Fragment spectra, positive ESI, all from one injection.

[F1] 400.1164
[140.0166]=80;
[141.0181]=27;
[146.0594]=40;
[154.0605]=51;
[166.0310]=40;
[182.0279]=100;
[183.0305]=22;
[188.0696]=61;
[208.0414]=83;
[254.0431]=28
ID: Formula candidates: C16H22N3O7S+ (100% of fragment height). Retention time: 1.0 min.

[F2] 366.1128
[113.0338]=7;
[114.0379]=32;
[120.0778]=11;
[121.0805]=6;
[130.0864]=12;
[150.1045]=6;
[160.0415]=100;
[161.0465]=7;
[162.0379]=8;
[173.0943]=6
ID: Ion C16H20N3O5S+, likely [M+H]+ of C16H19N3O5S; structure open. Retention time: 1.9 min.
Annotated peaks: 113.0338 C4H5N2O2+ | 114.0379 C5H8NS+ | 121.0805 C4H13N2S+ | 130.0864 C6H12NO2+ | 160.0415 C6H10NO2S+

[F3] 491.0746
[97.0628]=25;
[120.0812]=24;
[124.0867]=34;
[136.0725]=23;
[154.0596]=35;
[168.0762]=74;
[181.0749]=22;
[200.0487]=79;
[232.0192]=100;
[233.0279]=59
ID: Unassigned. Retention time: 3.0 min.

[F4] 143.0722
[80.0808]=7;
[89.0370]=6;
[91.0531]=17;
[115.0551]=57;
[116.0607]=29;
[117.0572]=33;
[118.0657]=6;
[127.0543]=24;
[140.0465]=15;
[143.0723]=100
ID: Neutral losses: HCN to 116.0607. By mass alone: 127.0543 C10H7+. Retention time: 1.1 min.

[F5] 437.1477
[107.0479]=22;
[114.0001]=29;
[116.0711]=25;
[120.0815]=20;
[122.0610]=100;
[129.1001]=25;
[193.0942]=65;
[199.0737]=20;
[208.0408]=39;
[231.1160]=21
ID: Formula candidates: C19H25N4O6S+ (95% of fragment height). By mass alone: 116.0711 C5H10NO2+. Retention time: 1.4 min.

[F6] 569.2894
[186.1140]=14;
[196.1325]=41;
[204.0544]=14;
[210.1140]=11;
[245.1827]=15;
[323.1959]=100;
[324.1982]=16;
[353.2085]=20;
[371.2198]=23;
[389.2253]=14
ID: Neutral losses: C6H12O6 to 389.2253, C12H20O10 to 245.1827. Retention time: 2.2 min.

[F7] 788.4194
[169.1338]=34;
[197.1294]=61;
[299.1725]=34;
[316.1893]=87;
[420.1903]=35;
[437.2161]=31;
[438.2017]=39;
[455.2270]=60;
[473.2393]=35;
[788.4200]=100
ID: Best ion formula, uncertain: C33H58N9O13+. Retention time: 3.3 min.
Annotated peaks: 169.1338 C9H17N2O+ | 197.1294 C10H17N2O2+ | 788.4200 C33H58N9O13+ precursor

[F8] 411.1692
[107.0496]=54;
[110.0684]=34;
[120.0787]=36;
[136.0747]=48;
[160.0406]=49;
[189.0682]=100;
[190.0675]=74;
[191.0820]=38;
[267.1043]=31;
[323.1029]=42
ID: No confident match or formula. Retention time: 0.8 min.

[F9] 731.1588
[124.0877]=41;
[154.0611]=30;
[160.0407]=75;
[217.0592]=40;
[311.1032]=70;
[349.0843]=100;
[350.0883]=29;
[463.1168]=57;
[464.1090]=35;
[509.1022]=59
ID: Formula candidates: C29H35N2O18S+ (100% of fragment height). Retention time: 3.1 min.

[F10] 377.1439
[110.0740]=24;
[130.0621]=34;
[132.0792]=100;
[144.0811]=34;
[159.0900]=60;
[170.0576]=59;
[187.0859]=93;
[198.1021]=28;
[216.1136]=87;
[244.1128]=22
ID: No annotation. Retention time: 1.6 min.

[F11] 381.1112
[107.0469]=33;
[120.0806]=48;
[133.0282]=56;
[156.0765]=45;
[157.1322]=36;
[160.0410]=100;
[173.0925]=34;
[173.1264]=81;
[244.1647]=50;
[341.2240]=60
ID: Ion C17H21N2O6S+, likely [M+H]+ of C17H20N2O6S; structure open. Likely class: Peptidomimetics. A better scan would help confirm this. Retention time: 2.9 min.
Possible structures for C17H20N2O6S [M+H]+ (probability): 10% COC1(NC(=O)COc2ccccc2)C(=O)N2C(C(=O)O)C(C)(C)SC21 | 5% COC(C(=O)NC1C(=O)N2C1SC(C)(C)C2C(=O)O)c1ccc(O)cc1 (in silico) | 4% COC(C(=O)NC1C(=O)N2C1SC(C)(C)C2C(=O)O)c1ccccc1O (in silico) | 3% COC1(NC(=O)C(O)c2ccccc2)C(=O)N2C(C(=O)O)C(C)(C)SC21 | 78% other
Annotated peaks: 120.0806 C8H10N+ | 133.0282 C8H5O2+ | 160.0410 C6H10NO2S+ | 173.0925 C7H13N2O3+

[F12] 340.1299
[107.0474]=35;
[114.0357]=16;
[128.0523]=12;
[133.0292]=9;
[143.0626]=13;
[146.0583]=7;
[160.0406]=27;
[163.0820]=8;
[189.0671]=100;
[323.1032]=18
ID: [M+H]+ of C15H21N3O4S; best candidate, uncertain: CC1(C)SC(CNC(=O)C(N)c2ccc(O)cc2)NC1C(=O)O. Likely class: Carboxylic acids and derivatives. Retention time: 0.8 min.
Possible structures for C15H21N3O4S [M+H]+ (probability): 61% CC1(C)SC(CNC(=O)C(N)c2ccc(O)cc2)NC1C(=O)O | 39% other
Annotated peaks: 114.0357 C5H8NS+ | 128.0523 C6H10NS+ | 133.0292 C8H5O2+ | 143.0626 C6H11N2S+ loss of C9H11NO4 | 146.0583 C9H8NO+ loss of C6H14N2O3S | 160.0406 C6H10NO2S+ loss of C9H12N2O2 | 323.1032 C15H19N2O4S+ loss of NH3

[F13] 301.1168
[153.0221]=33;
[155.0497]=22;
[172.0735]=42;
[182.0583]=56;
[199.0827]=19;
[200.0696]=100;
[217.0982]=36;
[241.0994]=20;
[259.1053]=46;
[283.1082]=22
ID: Best ion formula, uncertain: C16H17N2O4+. Retention time: 2.7 min.
Possible structures for C16H16N2O4 [M+H]+ (probability): 39% CC(=O)Nc1ccc(O)c(-c2cc(NC(C)=O)ccc2O)c1 | 5% CC(=O)Nc1ccc(-c2ccc(NC(C)=O)c(O)c2)cc1O | 56% other
Annotated peaks: 155.0497 C11H7O+ loss of C5H10N2O3 | 172.0735 C11H10NO+ loss of C5H7NO3 | 182.0583 C12H8NO+ loss of C4H9NO3 | 200.0696 C12H10NO2+ loss of C4H7NO2 | 217.0982 C12H13N2O2+ loss of C4H4O2 | 259.1053 C14H15N2O3+ loss of C2H2O | 283.1082 C16H15N2O3+ loss of H2O

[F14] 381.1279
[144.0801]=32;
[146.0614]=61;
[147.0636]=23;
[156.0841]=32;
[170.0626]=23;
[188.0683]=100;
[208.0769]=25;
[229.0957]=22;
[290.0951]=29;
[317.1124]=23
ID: Ion C17H21N2O8+, likely [M+H]+ of C17H20N2O8; structure open. A better scan would help confirm this. Retention time: 1.1 min.
Annotated peaks: 144.0801 C10H10N+ | 146.0614 C9H8NO+ | 188.0683 C11H10NO2+ loss of C6H11NO6 | 208.0769 C14H10NO+ loss of C3H11NO7 | 229.0957 C13H13N2O2+ loss of C4H8O6 | 317.1124 C16H17N2O5+ loss of CH2O2 + H2O

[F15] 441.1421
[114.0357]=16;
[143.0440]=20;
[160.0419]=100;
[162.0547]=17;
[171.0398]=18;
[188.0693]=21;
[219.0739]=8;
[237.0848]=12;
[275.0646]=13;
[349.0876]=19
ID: Best ion formula, uncertain: C18H25N4O7S+. Retention time: 1.0 min.
Possible structures (probability): 6% CC1(C)SC(C(NC(=O)C(N)c2ccc(O)cc2)C(=O)NCC(=O)O)NC1C(=O)O as [M+H]+ (in silico) | 5% CC1(C)SC2C(NC(=O)C(NCC(=O)O)c3ccc(O)cc3)C(=O)N2C1C(=O)O as [M+NH4]+ (in silico) | 3% CC1(C)SC2C(NC(=O)C(NC(=O)CO)c3ccc(O)cc3)C(=O)N2C1C(=O)O as [M+NH4]+ (in silico) | 86% other
Annotated peaks: 114.0357 C5H8NS+ | 143.0440 C5H7N2O3+ | 160.0419 C6H10NO2S+ | 162.0547 C9H8NO2+ | 171.0398 C6H7N2O4+ | 188.0693 C11H10NO2+ | 349.0876 C16H17N2O5S+ loss of C2H8N2O2

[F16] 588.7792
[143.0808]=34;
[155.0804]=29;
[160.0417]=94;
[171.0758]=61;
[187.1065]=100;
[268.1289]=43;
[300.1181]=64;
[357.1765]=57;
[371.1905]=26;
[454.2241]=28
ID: Unassigned. Retention time: 2.9 min.

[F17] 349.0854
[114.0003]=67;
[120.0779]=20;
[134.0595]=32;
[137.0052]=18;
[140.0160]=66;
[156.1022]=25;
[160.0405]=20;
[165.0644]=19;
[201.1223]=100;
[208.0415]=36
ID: Best ion formula, uncertain: C16H17N2O5S+. This ion alone may not settle the call. Retention time: 0.6 min.
Annotated peaks: 114.0003 C4H4NOS+ | 134.0595 C8H8NO+ | 137.0052 C7H5OS+ | 140.0160 C6H6NOS+ | 165.0644 C8H9N2O2+ loss of C8H8O3S | 208.0415 C10H10NO2S+ loss of C6H7NO3

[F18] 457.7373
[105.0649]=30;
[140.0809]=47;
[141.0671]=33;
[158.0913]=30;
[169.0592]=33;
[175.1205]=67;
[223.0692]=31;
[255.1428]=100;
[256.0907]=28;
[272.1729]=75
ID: No confident match or formula. Retention time: 1.6 min.

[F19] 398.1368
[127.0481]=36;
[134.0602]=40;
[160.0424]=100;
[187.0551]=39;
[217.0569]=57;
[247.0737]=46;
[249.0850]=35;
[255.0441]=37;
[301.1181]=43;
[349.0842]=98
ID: Best ion formula, uncertain: C17H24N3O6S+. Retention time: 2.8 min.
Possible structures (probability): 30% COC(=O)C(NC(=O)C(N)c1ccc(O)cc1)C1NC(C(=O)O)C(C)(C)S1 as [M+H]+ | 7% COC1(NC(=O)Cc2ccccc2O)C(=O)N2C(C(=O)O)C(C)(C)SC21 as [M+NH4]+ | 3% COC1(NC(=O)Cc2cccc(O)c2)C(=O)N2C(C(=O)O)C(C)(C)SC21 as [M+NH4]+ | 3% COC1(NC(=O)COc2ccccc2)C(=O)N2C(C(=O)O)C(C)(C)SC21 as [M+NH4]+ | 57% other
Annotated peaks: 127.0481 C5H7N2O2+ | 134.0602 C8H8NO+ | 160.0424 C6H10NO2S+ | 247.0737 C9H15N2O4S+ loss of C8H9NO2 | 249.0850 C12H13N2O4+ loss of C5H11NO2S | 349.0842 C16H17N2O5S+ loss of CH7NO

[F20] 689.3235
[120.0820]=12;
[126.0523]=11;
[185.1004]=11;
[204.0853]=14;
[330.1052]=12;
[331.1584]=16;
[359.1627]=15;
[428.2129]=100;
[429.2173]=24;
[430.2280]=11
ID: No confident match or formula. Retention time: 1.7 min.

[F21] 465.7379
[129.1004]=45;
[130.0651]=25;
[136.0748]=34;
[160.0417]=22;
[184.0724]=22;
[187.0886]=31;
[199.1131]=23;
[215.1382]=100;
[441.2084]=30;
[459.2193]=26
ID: By mass alone: 130.0651 C9H8N+. Commonly read as 130.0651 (indole methylene), though other structures fit. Retention time: 3.3 min.

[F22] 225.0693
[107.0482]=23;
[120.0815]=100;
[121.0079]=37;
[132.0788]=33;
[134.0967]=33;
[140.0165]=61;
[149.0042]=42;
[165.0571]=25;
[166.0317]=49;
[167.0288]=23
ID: Best ion formula, uncertain: C10H13N2O2S+. This ion alone may not settle the call. Retention time: 0.6 min.
Annotated peaks: 107.0482 C7H7O+ loss of C3H6N2OS | 120.0815 C8H10N+ loss of C2H3NO2S | 121.0079 C2H5N2O2S+ loss of C8H8 | 132.0788 C9H10N+ loss of CH3NO2S | 134.0967 C9H12N+ loss of CHNO2S | 140.0165 C6H6NOS+ loss of C4H7NO | 149.0042 C8H5OS+ loss of C2H8N2O | 166.0317 C8H8NOS+ loss of C2H5NO

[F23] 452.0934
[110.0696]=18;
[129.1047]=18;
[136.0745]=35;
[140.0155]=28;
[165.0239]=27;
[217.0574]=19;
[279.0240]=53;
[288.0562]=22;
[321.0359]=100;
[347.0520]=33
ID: Formula candidates: C19H22N3O6S2+ (96% of fragment height). Retention time: 3.2 min.

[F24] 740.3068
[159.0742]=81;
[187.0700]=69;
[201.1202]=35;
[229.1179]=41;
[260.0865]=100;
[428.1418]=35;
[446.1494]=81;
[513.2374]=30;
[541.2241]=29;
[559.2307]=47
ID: Unknown. Retention time: 3.1 min.

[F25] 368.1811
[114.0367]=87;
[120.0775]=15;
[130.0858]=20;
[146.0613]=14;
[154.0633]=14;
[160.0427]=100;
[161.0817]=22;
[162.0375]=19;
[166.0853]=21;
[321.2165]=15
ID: Best ion formula, uncertain: C17H26N3O6+. The call may need more than this one scan. Retention time: 1.9 min.

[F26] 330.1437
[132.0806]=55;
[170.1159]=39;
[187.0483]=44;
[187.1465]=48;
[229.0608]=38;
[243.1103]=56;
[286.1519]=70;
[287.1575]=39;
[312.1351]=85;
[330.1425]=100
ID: Best ion formula, uncertain: C17H20N3O4+. Retention time: 2.8 min.
Possible structures for C17H19N3O4 [M+H]+ (probability): 11% O=C(O)c1cn(C2CC2)c2cc(N3CCNCC3)c(O)cc2c1=O | 9% O=C(O)c1cn(C2CC2)c2cc(N3CCNCC3)cc(O)c2c1=O (in silico) | 80% other
Annotated peaks: 132.0806 C9H10N+ loss of C8H10N2O4 | 170.1159 C9H16NO2+ loss of C8H4N2O2 | 187.0483 C10H7N2O2+ loss of C7H13NO2 | 187.1465 C14H19+ loss of C3HN3O4 | 229.0608 C12H9N2O3+ loss of C5H11NO | 243.1103 C14H15N2O2+ loss of C3H5NO2 | 286.1519 C16H20N3O2+ loss of CO2 | 312.1351 C17H18N3O3+ loss of H2O | 330.1425 C17H20N3O4+ precursor

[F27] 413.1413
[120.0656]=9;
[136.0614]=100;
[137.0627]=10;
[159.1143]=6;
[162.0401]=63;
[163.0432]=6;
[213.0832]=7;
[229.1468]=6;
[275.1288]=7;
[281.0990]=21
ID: [M+H]+ of C15H20N6O8; best candidate, uncertain: N6-Threonylcarbamoyladenosine, CC(O)C(NC(=O)Nc1ncnc2c1ncn2C1OC(CO)C(O)C1O)C(=O)O. Likely class: Purine nucleosides. Retention time: 2.6 min.
Possible structures for C15H20N6O8 [M+H]+ (probability): 63% N6-Threonylcarbamoyladenosine, CC(O)C(NC(=O)Nc1ncnc2c1ncn2C1OC(CO)C(O)C1O)C(=O)O | 6% CC(O)C(NC(=O)Nc1ncnc2c1ncn2C1(CO)OCC(O)C1O)C(=O)O | 3% CC(O)C(NC(=O)Nc1nc2cncnc2n1C1OC(CO)C(O)C1O)C(=O)O | 3% CC(O)C(NC(=O)Nc1ncnc2c1ncn2C1(O)COC(CO)C1O)C(=O)O | 25% other
Annotated peaks: 120.0656 C4H10NO3+ | 213.0832 C4H13N4O6+ | 281.0990 C10H13N6O4+ loss of C5H8O4

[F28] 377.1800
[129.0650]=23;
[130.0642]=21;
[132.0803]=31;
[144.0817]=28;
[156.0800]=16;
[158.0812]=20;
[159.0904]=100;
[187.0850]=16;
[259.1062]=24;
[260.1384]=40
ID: [M+H]+ of C18H24N4O5; a weak lead is CC(NC(=O)C(Cc1c[nH]c2ccccc12)NC(=O)C(N)C(C)O)C(=O)O or something close to it. A better scan would help confirm this. Retention time: 2.2 min.
Possible structures for C18H24N4O5 [M+H]+ (probability): 30% CC(NC(=O)C(Cc1c[nH]c2ccccc12)NC(=O)C(N)C(C)O)C(=O)O | 70% other
Annotated peaks: 129.0650 C5H9N2O2+ | 130.0642 C9H8N+ | 132.0803 C9H10N+ | 144.0817 C10H10N+ | 156.0800 C11H10N+ | 158.0812 C7H12NO3+ | 159.0904 C10H11N2+ | 187.0850 C11H11N2O+ loss of C7H14N2O4 | 259.1062 C14H15N2O3+ loss of C4H10N2O2 | 260.1384 C14H18N3O2+ loss of C4H7NO3

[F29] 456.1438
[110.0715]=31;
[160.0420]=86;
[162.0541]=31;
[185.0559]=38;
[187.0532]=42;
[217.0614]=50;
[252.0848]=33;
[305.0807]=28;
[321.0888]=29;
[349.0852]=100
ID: Best ion formula, uncertain: C19H26N3O8S+. Retention time: 3.2 min.
Annotated peaks: 110.0715 C5H8N3+ | 160.0420 C6H10NO2S+ | 162.0541 C9H8NO2+ | 185.0559 C7H9N2O4+ | 349.0852 C16H17N2O5S+ loss of C3H9NO3

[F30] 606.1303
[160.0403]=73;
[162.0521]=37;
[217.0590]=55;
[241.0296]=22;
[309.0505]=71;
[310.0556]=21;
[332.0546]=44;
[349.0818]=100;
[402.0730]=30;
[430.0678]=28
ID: Ion C22H32N5O9S3+, likely [M+H]+ of C22H31N5O9S3; structure open. Likely class: Carboxylic acids and derivatives. Retention time: 0.7 min.
Possible structures for C22H31N5O9S3 [M+H]+ (probability): 21% CC1(C)SC(C(NC(=O)C(N)c2ccc(O)cc2)C(=O)NC(CSSCC(N)C(=O)O)C(=O)O)NC1C(=O)O (in silico) | 79% other
Annotated peaks: 160.0403 C9H6NO2+

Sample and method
Listed for the study as a whole: Homo sapiens, Rattus norvegicus
Acquired on: maXis
Preparation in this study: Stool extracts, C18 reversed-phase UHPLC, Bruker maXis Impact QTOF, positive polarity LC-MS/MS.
Material: stool
Method: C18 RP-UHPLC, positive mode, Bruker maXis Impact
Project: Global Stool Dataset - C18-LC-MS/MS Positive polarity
